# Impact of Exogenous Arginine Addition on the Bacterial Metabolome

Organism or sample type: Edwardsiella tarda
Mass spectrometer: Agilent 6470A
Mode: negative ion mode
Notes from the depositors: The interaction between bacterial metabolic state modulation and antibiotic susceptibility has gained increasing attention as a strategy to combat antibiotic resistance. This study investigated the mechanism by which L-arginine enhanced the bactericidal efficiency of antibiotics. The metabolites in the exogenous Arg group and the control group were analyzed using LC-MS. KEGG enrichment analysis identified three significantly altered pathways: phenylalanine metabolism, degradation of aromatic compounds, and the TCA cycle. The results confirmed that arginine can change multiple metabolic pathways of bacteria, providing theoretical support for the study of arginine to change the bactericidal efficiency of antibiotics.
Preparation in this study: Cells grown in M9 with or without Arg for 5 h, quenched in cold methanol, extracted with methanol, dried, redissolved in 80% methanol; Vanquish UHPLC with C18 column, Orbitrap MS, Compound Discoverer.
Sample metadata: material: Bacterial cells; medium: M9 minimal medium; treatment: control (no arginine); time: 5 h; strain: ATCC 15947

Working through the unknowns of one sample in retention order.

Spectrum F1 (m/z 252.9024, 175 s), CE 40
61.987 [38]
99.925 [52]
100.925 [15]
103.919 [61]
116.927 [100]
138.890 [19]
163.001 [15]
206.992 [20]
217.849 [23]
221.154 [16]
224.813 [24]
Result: Reads as inorganic or metal-containing ion. Confidence 0.80. The spectrum may be mixed.

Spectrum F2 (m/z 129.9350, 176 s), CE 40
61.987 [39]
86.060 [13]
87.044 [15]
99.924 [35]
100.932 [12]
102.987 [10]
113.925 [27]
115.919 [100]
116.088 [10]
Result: Reads as inorganic or metal-containing ion. Confidence 0.80. The spectrum may be mixed.

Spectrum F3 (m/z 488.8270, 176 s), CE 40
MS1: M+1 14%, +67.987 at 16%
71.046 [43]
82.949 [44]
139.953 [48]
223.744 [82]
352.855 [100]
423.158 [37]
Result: Reads as inorganic or metal-containing ion. Confidence 0.65.

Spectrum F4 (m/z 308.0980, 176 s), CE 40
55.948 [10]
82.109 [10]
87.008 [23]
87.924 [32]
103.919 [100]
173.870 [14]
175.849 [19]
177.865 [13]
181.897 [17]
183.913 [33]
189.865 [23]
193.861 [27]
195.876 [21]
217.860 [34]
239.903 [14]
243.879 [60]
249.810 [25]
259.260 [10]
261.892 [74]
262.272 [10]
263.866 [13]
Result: Tentative composition C11H18NO9-. The call may need more than this one scan. Much of the strong signal is not assigned to this ion. The spectrum may be mixed.

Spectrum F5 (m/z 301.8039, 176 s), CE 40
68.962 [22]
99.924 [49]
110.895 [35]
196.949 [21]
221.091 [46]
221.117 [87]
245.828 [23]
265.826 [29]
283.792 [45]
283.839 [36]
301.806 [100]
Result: Reads as inorganic or metal-containing ion. Confidence 0.65. The spectrum may be mixed.

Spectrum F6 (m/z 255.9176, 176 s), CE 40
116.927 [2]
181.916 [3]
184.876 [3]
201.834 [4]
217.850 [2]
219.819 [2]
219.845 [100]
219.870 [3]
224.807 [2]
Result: Reads as inorganic or metal-containing ion. Confidence 0.80. The spectrum may be mixed.

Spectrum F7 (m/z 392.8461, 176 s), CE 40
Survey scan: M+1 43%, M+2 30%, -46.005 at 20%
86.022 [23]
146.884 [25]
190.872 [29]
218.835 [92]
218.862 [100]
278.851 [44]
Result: Reads as inorganic or metal-containing ion. Confidence 0.65.

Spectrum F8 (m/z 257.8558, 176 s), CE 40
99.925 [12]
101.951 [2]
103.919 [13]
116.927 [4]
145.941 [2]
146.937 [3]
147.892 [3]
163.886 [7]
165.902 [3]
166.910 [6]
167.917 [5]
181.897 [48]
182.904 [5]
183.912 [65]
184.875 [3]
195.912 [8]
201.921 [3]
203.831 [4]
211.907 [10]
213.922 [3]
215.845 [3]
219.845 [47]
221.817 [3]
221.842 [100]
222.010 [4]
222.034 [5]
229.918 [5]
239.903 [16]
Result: Reads as inorganic or metal-containing ion. Confidence 0.80. The spectrum may be mixed.

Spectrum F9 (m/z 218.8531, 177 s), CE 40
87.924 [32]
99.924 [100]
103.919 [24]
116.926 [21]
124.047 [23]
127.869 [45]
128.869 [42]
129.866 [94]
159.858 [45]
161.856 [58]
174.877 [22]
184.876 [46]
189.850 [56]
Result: Reads as inorganic or metal-containing ion. Confidence 0.80. The spectrum may be mixed.

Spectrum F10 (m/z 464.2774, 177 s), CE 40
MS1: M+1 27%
78.958 [20] [O3P-]
83.039 [7]
146.157 [8]
267.233 [100] [C17H31O2-]
283.802 [11]
311.892 [8]
459.959 [11]
464.279 [32] [C22H43NO7P- precursor]
Result: Tentatively the lipid LPE 17:1 (C22H44NO7P, [M-H]-). This scan alone may not settle the call. Confidence 0.60.

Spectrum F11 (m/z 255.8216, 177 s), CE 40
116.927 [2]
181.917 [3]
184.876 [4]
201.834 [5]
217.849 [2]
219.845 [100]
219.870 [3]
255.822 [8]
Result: Reads as inorganic or metal-containing ion. Confidence 0.80.

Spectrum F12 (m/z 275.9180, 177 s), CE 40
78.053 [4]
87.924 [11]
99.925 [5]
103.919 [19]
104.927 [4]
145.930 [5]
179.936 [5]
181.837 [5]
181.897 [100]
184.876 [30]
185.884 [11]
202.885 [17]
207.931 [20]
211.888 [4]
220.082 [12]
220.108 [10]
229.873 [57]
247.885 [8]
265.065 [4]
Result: Reads as inorganic or metal-containing ion. Confidence 0.80. The spectrum may be mixed.

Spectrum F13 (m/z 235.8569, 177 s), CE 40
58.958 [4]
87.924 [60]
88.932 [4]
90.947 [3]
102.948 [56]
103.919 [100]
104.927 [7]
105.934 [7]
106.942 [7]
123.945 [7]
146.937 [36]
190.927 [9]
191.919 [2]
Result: Reads as inorganic or metal-containing ion. Confidence 0.80. The spectrum may be mixed.

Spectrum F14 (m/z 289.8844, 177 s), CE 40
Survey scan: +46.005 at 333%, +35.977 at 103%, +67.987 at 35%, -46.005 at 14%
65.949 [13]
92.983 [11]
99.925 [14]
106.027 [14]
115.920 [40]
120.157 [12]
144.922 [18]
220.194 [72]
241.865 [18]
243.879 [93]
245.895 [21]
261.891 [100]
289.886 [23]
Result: Reads as inorganic or metal-containing ion. Confidence 0.80.

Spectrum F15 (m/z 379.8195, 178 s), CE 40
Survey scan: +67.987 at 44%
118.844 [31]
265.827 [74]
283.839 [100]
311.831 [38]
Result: Reads as inorganic or metal-containing ion. Confidence 0.80.

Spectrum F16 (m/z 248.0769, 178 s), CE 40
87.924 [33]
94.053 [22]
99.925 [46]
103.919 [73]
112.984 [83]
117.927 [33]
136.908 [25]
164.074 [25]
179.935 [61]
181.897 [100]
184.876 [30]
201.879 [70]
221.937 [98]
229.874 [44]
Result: Reads as inorganic or metal-containing ion. Confidence 0.80. The spectrum may be mixed.

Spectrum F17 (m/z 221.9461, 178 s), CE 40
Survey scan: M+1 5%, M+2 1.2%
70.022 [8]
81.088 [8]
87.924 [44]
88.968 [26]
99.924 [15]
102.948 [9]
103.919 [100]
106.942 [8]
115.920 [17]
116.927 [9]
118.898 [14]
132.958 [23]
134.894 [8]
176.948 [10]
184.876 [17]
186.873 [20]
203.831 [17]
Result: Reads as inorganic or metal-containing ion. Confidence 0.80.

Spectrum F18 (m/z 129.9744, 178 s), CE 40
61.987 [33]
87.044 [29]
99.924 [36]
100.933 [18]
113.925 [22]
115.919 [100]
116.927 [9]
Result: Reads as inorganic or metal-containing ion. Confidence 0.80. The spectrum may be mixed.

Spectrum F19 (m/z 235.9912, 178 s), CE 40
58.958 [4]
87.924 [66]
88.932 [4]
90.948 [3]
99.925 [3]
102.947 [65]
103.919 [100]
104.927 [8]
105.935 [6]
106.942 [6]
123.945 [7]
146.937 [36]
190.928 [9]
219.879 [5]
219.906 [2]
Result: Reads as inorganic or metal-containing ion. Confidence 0.80. The spectrum may be mixed.
